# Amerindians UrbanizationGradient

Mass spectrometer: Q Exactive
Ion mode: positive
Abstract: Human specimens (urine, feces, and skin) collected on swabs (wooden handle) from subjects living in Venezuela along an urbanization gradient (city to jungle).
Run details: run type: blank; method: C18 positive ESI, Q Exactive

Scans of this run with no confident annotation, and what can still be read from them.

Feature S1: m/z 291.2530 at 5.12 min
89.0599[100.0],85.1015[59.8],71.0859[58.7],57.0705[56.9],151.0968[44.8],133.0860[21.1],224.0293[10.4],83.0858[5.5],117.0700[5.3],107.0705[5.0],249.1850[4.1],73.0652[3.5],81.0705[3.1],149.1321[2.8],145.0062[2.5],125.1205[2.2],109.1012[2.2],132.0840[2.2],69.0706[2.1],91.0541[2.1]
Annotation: [M+H]+ of C16H34O4; a weak lead is 2-[2-(2-decoxyethoxy)ethoxy]ethanol, CCCCCCCCCCOCCOCCOCCO or something close to it. Likely class: Organooxygen compounds.
Structure candidates for C16H34O4 [M+H]+, most likely first: 2-[2-(2-decoxyethoxy)ethoxy]ethanol, CCCCCCCCCCOCCOCCOCCO, p=53% | 2-[2-(2-decan-2-yloxyethoxy)ethoxy]ethanol, CCCCCCCCC(C)OCCOCCOCCO, p=4% | not listed, p=43%
Peaks: 57.0705 = C4H9+ | 71.0859 = C5H11+ | 83.0858 = C6H11+ | 85.1015 = C6H13+ | 107.0705 = C4H11O3+ | 151.0968 = C6H15O4+

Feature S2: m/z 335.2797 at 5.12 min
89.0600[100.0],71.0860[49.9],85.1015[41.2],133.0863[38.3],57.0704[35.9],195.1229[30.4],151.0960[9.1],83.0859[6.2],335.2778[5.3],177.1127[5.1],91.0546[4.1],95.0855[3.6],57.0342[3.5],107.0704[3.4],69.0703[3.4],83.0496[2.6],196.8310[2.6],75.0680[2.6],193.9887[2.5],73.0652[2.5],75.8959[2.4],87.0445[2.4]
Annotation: [M+H]+ of C18H38O5; a weak lead is 2-[2-[2-(2-decoxyethoxy)ethoxy]ethoxy]ethanol, CCCCCCCCCCOCCOCCOCCOCCO or something close to it. Likely class: Organooxygen compounds.
Structure candidates for C18H38O5 [M+H]+, most likely first: 2-[2-[2-(2-decoxyethoxy)ethoxy]ethoxy]ethanol, CCCCCCCCCCOCCOCCOCCOCCO, p=69% | not listed, p=31%
Peaks: 57.0704 = C4H9+ | 71.0860 = C5H11+ | 83.0859 = C6H11+ | 85.1015 = C6H13+ | 91.0546 = C7H7+ | 151.0960 = C6H15O4+ | 195.1229 = C8H19O5+ | 335.2778 = C18H39O5+ (precursor)

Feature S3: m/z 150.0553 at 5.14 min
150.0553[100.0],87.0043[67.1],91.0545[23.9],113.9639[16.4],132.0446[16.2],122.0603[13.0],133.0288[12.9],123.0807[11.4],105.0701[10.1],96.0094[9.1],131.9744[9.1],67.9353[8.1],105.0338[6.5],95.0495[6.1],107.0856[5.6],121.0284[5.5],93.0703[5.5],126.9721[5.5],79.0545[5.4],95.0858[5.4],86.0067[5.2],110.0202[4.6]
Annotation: Ion formula C8H8NO2+; adduct and structure open.

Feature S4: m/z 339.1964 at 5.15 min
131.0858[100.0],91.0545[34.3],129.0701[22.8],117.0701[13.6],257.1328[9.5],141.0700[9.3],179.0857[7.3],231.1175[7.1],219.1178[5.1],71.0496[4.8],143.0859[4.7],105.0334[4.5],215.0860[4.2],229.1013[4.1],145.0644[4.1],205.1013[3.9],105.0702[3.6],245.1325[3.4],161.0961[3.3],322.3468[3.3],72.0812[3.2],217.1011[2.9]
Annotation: C22H27O3+; most likely C22H26O3 as [M+H]+. No structure assigned.
Peaks: 71.0496 = C4H7O+ | 91.0545 = C7H7+ | 105.0334 = C7H5O+ | 117.0701 = C9H9+ | 129.0701 = C10H9+ | 131.0858 = C10H11+ | 141.0700 = C11H9+ | 143.0859 = C11H11+ | 145.0644 = C10H9O+ | 179.0857 = C14H11+ | 219.1178 = C17H15+ | 257.1328 = C20H17+

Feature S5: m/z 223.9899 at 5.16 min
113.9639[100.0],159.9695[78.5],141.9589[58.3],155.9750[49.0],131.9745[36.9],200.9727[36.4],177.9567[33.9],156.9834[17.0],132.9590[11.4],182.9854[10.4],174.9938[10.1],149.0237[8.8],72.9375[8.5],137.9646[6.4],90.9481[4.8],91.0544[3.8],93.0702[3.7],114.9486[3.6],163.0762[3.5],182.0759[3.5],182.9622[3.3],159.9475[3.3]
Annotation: Reads as inorganic or metal-containing ion.

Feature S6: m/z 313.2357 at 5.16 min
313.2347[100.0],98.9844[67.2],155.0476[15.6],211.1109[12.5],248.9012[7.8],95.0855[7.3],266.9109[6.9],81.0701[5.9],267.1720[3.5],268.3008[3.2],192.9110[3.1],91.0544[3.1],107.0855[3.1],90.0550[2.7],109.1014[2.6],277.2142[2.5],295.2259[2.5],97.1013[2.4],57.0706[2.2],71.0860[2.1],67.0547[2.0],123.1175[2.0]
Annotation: Ion formula C16H34NaO4+; adduct and structure open. Another ion of the same compound would help confirm this.

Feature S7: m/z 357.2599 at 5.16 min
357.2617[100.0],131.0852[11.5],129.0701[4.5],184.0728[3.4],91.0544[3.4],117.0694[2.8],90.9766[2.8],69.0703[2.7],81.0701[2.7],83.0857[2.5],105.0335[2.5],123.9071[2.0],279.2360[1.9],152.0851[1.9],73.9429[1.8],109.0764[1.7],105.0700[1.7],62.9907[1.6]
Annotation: [M+Na]+ of C18H38O5; a weak lead is 2-[2-[2-(2-decoxyethoxy)ethoxy]ethoxy]ethanol, CCCCCCCCCCOCCOCCOCCOCCO or something close to it. Likely class: Organooxygen compounds. Another ion of the same compound would help confirm this.
Peaks: 69.0703 = C5H9+ | 81.0701 = C6H9+ | 83.0857 = C6H11+ | 91.0544 = C7H7+ | 105.0700 = C8H9+ | 117.0694 = C9H9+ | 131.0852 = C10H11+ | 357.2617 = C18H38NaO5+ (precursor)

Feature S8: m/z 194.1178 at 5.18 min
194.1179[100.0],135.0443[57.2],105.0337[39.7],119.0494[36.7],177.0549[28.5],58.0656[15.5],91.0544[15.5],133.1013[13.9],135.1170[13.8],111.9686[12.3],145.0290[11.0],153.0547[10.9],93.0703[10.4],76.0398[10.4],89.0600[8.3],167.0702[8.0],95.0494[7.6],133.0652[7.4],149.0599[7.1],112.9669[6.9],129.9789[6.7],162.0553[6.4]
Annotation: Ion formula probably C11H16NO2+.
Peaks: 58.0656 = C3H8N+ | 76.0398 = C2H6NO2+ | 91.0544 = C7H7+ | 93.0703 = C7H9+ | 95.0494 = C6H7O+ | 105.0337 = C7H5O+ | 119.0494 = C8H7O+ | 133.0652 = C9H9O+ | 133.1013 = C10H13+ | 135.0443 = C8H7O2+ | 135.1170 = C10H15+ | 149.0599 = C9H9O2+ | 194.1179 = C11H16NO2+ (precursor)

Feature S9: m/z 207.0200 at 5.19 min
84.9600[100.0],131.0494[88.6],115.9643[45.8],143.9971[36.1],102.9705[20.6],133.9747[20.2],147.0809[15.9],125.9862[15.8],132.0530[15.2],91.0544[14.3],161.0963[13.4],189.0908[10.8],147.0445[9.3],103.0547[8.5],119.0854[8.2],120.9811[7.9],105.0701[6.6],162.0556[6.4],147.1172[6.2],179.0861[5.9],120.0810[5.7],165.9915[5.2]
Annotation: Likely calcium adduct ion: CaC8H9NO3+.

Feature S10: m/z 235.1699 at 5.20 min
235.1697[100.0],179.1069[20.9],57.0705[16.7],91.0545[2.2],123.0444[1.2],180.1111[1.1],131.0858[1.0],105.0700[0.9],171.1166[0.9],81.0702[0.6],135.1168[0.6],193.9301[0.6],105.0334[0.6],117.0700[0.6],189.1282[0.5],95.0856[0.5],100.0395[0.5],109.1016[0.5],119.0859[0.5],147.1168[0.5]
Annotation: [M+H]+ of C15H22O2; a weak lead is 3,5-Ditert-butyl-4-hydroxybenzaldehyde, CC(C)(C)c1cc(C=O)cc(C(C)(C)C)c1O or something close to it.
Structure candidates for C15H22O2 [M+H]+, most likely first: 3,5-Ditert-butyl-4-hydroxybenzaldehyde, CC(C)(C)c1cc(C=O)cc(C(C)(C)C)c1O, p=43% | 3,5-Di-tert-butylsalicylaldehyde, CC(C)(C)c1cc(C=O)c(O)c(C(C)(C)C)c1, p=6% | not listed, p=51%
Peaks: 57.0705 = C4H9+ | 91.0545 = C7H7+ | 105.0700 = C8H9+ | 123.0444 = C7H7O2+ | 131.0858 = C10H11+ | 171.1166 = C13H15+ | 179.1069 = C11H15O2+ | 235.1697 = C15H23O2+ (precursor)

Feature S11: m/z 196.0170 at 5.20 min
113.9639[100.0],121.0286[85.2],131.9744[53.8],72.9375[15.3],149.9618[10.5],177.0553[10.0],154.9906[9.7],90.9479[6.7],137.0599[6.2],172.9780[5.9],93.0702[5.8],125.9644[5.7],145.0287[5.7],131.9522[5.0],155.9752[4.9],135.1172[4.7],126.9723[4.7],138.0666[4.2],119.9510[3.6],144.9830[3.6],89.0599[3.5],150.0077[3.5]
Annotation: Reads as inorganic or metal-containing ion.

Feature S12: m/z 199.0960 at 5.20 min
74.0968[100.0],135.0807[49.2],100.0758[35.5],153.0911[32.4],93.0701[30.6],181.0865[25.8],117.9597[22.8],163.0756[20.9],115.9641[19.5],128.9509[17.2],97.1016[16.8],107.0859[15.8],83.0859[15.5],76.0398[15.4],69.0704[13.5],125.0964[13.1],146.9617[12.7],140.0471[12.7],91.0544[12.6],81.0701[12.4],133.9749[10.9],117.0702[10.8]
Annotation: Ion formula probably C10H15O4+.
Peaks: 69.0704 = C5H9+ | 81.0701 = C6H9+ | 83.0859 = C6H11+ | 91.0544 = C7H7+ | 93.0701 = C7H9+ | 97.1016 = C7H13+ | 107.0859 = C8H11+ | 117.0702 = C9H9+ | 125.0964 = C8H13O+ | 135.0807 = C9H11O+ | 140.0471 = C7H8O3+• | 153.0911 = C9H13O2+ | 163.0756 = C10H11O2+ | 181.0865 = C10H13O3+

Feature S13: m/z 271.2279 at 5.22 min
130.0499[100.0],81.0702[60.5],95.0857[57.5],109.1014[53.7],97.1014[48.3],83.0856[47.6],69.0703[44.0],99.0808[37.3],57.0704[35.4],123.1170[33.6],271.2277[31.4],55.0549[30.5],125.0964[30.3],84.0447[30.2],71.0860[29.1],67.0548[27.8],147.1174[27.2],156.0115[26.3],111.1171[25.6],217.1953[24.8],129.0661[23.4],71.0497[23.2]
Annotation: Ion formula C16H31O3+; adduct and structure open. A better scan would help confirm this.
Structure candidates for C16H30O3 [M+H]+, most likely first: 9-Oxohexadecanoic acid, CCCCCCCC(=O)CCCCCCCC(=O)O, p=20% | 10-keto palmitic acid, CCCCCCC(=O)CCCCCCCCC(=O)O, p=4% | not listed, p=76%
Peaks: 55.0549 = C4H7+ | 57.0704 = C4H9+ | 67.0548 = C5H7+ | 69.0703 = C5H9+ | 71.0497 = C4H7O+ | 71.0860 = C5H11+ | 81.0702 = C6H9+ | 83.0856 = C6H11+ | 95.0857 = C7H11+ | 97.1014 = C7H13+ | 99.0808 = C6H11O+ | 109.1014 = C8H13+ | 111.1171 = C8H15+ | 123.1170 = C9H15+ | 125.0964 = C8H13O+ | 147.1174 = C11H15+ | 217.1953 = C16H25+ | 271.2277 = C16H31O3+ (precursor)

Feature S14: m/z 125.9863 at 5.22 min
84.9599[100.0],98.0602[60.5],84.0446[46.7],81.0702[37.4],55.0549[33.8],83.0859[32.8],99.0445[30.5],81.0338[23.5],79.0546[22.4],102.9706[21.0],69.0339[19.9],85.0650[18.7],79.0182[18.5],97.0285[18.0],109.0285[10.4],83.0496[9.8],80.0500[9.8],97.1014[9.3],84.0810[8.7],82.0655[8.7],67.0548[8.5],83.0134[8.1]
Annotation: Fragments with one fitting formula: 79.0182 C5H3O+.

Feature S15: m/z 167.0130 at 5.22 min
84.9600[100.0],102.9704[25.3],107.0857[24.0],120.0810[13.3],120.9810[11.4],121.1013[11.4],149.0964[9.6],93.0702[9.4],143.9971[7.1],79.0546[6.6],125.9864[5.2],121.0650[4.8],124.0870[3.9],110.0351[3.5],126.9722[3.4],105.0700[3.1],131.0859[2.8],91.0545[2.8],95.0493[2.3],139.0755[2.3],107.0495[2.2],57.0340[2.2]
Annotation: Likely calcium adduct ion: CaC5H7N2O2+. A better scan would help confirm this.

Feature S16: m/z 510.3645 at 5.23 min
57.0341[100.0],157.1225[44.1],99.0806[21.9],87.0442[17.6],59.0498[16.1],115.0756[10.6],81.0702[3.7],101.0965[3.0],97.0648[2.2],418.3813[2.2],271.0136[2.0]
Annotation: Ion formula probably C25H52NO9+.
Peaks: 57.0341 = C3H5O+ | 59.0498 = C3H7O+ | 87.0442 = C4H7O2+ | 99.0806 = C6H11O+ | 115.0756 = C6H11O2+ | 157.1225 = C9H17O2+

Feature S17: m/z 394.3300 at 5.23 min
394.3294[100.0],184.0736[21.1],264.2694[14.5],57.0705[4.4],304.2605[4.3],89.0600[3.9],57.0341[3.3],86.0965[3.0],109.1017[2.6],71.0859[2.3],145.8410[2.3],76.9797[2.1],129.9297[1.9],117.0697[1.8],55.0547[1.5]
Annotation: Fragments with one fitting formula: 117.0697 C9H9+, 109.1017 C8H13+, 89.0600 C4H9O2+, 86.0965 C5H12N+, 71.0859 C5H11+, 57.0705 C4H9+, 57.0341 C3H5O+, 55.0547 C4H7+.

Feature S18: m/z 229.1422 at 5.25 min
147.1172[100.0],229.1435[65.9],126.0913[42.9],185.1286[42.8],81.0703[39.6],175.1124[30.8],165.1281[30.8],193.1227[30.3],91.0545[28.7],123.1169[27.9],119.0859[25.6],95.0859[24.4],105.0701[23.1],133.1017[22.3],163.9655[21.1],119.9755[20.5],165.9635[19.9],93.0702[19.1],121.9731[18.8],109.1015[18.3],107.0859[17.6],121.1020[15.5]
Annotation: Ion formula probably C12H21O4+.
Peaks: 81.0703 = C6H9+ | 91.0545 = C7H7+ | 93.0702 = C7H9+ | 95.0859 = C7H11+ | 105.0701 = C8H9+ | 107.0859 = C8H11+ | 109.1015 = C8H13+ | 119.0859 = C9H11+ | 121.1020 = C9H13+ | 123.1169 = C9H15+ | 133.1017 = C10H13+ | 147.1172 = C11H15+ | 165.1281 = C11H17O+ | 175.1124 = C12H15O+ | 193.1227 = C12H17O2+ | 229.1435 = C12H21O4+ (precursor)

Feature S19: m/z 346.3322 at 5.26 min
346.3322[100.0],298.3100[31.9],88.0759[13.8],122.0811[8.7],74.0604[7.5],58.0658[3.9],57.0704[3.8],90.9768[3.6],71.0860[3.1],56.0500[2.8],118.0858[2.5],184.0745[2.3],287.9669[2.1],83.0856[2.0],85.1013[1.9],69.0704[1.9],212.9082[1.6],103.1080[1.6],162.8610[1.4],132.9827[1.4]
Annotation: [M+H]+ of C20H43NO3; a weak lead is N,N-bis(2-hydroxyethyl)hexadecan-1-amine oxide, CCCCCCCCCCCCCCCC[N+]([O-])(CCO)CCO or something close to it. Likely class: Organonitrogen compounds.
Structure candidates for C20H43NO3 [M+H]+, most likely first: N,N-bis(2-hydroxyethyl)hexadecan-1-amine oxide, CCCCCCCCCCCCCCCC[N+]([O-])(CCO)CCO, p=59% | not listed, p=41%
Peaks: 56.0500 = C3H6N+ | 57.0704 = C4H9+ | 58.0658 = C3H8N+ | 69.0704 = C5H9+ | 71.0860 = C5H11+ | 74.0604 = C3H8NO+ | 83.0856 = C6H11+ | 85.1013 = C6H13+ | 88.0759 = C4H10NO+ | 118.0858 = C5H12NO2+ | 122.0811 = C4H12NO3+ | 298.3100 = C19H40NO+ | 346.3322 = C20H44NO3+ (precursor)

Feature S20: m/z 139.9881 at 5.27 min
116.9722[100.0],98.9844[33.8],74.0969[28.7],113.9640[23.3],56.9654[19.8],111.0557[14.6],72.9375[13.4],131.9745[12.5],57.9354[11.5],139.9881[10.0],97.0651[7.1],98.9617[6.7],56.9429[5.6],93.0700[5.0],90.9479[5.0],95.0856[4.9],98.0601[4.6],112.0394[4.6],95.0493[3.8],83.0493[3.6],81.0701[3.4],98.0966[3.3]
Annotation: Reads as inorganic or metal-containing ion. A better scan would help confirm this.

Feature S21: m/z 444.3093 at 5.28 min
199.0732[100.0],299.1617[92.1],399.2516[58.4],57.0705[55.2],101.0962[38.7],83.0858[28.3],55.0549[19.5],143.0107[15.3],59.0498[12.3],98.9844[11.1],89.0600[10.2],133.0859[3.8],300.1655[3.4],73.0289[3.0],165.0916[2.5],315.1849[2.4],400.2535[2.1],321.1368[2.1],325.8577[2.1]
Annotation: C20H47NO7P+; most likely C20H43O7P as [M+NH4]+. No structure assigned. Likely class: Organic phosphoric acids and derivatives.
Peaks: 55.0549 = C4H7+ | 57.0705 = C4H9+ | 59.0498 = C3H7O+ | 83.0858 = C6H11+ | 89.0600 = C4H9O2+ | 98.9844 = H4O4P+ | 101.0962 = C6H13O+ | 143.0107 = C2H8O5P+ | 199.0732 = C6H16O5P+ | 299.1617 = C12H28O6P+ | 399.2516 = C18H40O7P+

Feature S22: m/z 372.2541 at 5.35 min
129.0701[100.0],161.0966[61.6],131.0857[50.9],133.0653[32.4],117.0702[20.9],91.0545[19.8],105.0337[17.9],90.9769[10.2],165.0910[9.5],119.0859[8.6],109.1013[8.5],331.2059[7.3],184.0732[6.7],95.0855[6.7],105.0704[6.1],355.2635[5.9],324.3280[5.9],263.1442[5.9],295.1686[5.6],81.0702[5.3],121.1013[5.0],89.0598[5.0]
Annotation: C23H34NO3+; most likely C23H30O3 as [M+NH4]+. No structure assigned.
Peaks: 81.0702 = C6H9+ | 91.0545 = C7H7+ | 95.0855 = C7H11+ | 105.0337 = C7H5O+ | 105.0704 = C8H9+ | 109.1013 = C8H13+ | 117.0702 = C9H9+ | 119.0859 = C9H11+ | 121.1013 = C9H13+ | 129.0701 = C10H9+ | 131.0857 = C10H11+ | 133.0653 = C9H9O+ | 161.0966 = C11H13O+ | 165.0910 = C10H13O2+ | 295.1686 = C20H23O2+
